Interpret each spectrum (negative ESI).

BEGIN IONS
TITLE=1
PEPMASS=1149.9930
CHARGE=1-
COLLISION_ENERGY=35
281.2469 90
299.2573 18 C18H35O3-
319.2228 2
563.5019 24
644.5532 2
1149.9933 100 C72H134NaO8- precursor
END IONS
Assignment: Ion formula probably C72H134NaO8-. Another ion of the same compound would help confirm this. RT = 7.9 min

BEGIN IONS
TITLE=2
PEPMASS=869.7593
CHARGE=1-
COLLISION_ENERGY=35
93.8733 2
128.1433 4
161.0552 5
186.1213 5
255.2314 82 C16H31O2-
276.9468 5
281.2471 38 C18H33O2-
299.2574 15 C18H35O3-
537.4866 100 C34H65O4-
587.4485 14
810.0113 5
819.4815 5
857.2224 5
END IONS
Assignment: Ion formula probably C56H101O6-. RT = 7.9 min

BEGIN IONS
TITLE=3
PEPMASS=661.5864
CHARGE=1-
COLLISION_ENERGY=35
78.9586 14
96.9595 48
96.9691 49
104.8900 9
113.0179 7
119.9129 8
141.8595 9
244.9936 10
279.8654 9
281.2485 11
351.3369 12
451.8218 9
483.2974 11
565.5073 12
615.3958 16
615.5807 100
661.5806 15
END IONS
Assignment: Likely inorganic or metal-containing ion. RT = 7.9 min

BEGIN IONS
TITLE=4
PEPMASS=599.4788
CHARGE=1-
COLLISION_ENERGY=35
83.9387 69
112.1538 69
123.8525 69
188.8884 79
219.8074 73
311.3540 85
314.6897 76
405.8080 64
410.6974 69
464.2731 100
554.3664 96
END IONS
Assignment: The ion is C36H68ClO4-. Another ion of the same compound would help confirm this. Much of the strong signal is not assigned to this ion. RT = 7.9 min

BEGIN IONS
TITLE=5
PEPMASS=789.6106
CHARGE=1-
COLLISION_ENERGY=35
132.1599 14
136.8411 16
171.8245 16
202.0464 18 C4H13NO6P-
204.0930 18
226.2413 18
228.0320 17
231.9606 18
255.2312 60 C16H31O2-
277.1502 22
281.2477 45 C18H33O2-
388.2771 20
541.6794 20
730.5844 100
744.3995 82
END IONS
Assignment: Likely the lipid SM 37:1;O2 (C42H85N2O6P, [M+HCOO]-). A better scan would help confirm this. RT = 8.0 min

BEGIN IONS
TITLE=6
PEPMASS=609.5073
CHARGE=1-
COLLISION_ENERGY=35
173.4067 3
281.2473 100 C18H33O2-
299.2578 15 C18H35O3-
563.5024 69 C36H67O4- loss of CH2O2
END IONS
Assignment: The ion is C37H69O6-. Likely class: Fatty Acyls. RT = 8.0 min

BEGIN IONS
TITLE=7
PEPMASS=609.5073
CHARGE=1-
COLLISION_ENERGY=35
281.2472 74 C18H33O2-
282.2507 70
299.2578 13 C18H35O3-
300.2611 13
563.5009 3
564.5051 100
END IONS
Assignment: Ion formula probably C37H69O6-. Likely class: Fatty Acyls. RT = 8.1 min

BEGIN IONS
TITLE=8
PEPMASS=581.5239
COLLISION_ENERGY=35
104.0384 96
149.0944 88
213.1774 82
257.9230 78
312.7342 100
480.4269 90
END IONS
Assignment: Ion formula probably C35H69N2O4-. A better scan would help confirm this. The spectrum may be mixed. RT = 8.1 min

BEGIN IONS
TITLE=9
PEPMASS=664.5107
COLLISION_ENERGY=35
105.8574 11
112.9849 100 C2H2NaO4-
125.9882 10
178.9431 10
194.0545 13
319.1453 11
514.2897 13
END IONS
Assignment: Ion formula probably C37H71NNaO7-. Another ion of the same compound would help confirm this. RT = 8.1 min

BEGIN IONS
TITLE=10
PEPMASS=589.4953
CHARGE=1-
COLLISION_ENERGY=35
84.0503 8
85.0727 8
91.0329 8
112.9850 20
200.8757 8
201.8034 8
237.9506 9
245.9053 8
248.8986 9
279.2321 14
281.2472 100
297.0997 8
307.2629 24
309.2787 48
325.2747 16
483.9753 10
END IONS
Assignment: Tentative formulas, best first: C34H70O5P- (score 0.27, explains 52%); C36H65N2O4- (score 0.10, explains 52%). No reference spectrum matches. The spectrum may be mixed. RT = 8.2 min

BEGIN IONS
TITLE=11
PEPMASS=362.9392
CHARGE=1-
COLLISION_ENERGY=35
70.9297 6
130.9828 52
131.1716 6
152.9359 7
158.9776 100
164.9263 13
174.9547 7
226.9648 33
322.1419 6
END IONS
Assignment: Likely inorganic or metal-containing ion. RT = 8.2 min

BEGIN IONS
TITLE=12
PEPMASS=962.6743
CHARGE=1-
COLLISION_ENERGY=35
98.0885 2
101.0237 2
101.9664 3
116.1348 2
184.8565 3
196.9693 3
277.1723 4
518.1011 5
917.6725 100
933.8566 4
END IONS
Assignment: Ion formula probably C51H96NO15-. A better scan would help confirm this. RT = 8.2 min

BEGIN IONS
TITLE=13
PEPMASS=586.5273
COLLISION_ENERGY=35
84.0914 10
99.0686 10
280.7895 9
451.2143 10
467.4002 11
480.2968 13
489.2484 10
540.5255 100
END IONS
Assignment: Tentative formulas, best first: C37H68N3O2- (score 0.13, explains 40%). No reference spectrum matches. The spectrum may be mixed. RT = 8.2 min

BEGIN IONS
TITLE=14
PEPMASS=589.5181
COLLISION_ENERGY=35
87.9319 9
112.9851 17
128.8522 9
171.0304 9
180.8858 9
187.9169 8
247.9637 10
248.9598 12
279.9473 9
281.2473 100 C18H33O2-
307.2630 35 C20H35O2-
309.2786 73 C20H37O2-
325.2733 13 C20H37O3-
589.5181 61 C38H69O4- precursor
END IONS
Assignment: Ion formula probably C38H69O4-. A better scan would help confirm this. The spectrum may be mixed. RT = 8.2 min

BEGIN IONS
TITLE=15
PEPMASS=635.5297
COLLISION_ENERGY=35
77.9885 6
84.0087 9
86.0594 6
91.9472 6
151.9030 6
279.2320 9 C18H31O2-
281.2476 73 C18H33O2-
307.2631 26 C20H35O2-
309.2786 45 C20H37O2-
325.2728 12 C20H37O3-
368.2038 7
406.4886 6
589.5185 100 C38H69O4- loss of CH2O2
END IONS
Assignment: Ion formula probably C39H71O6-. Another ion of the same compound would help confirm this. RT = 8.2 min

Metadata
Source: Homo sapiens
Acquired on: Obitrap ID-X Tribrid
Material: tibial bone
Method: HILIC, negative ESI, metabolomics
Decomposition stage: Skeletonised
Clinical group: deceased body donor
Time: 872 days post-mortem
Study: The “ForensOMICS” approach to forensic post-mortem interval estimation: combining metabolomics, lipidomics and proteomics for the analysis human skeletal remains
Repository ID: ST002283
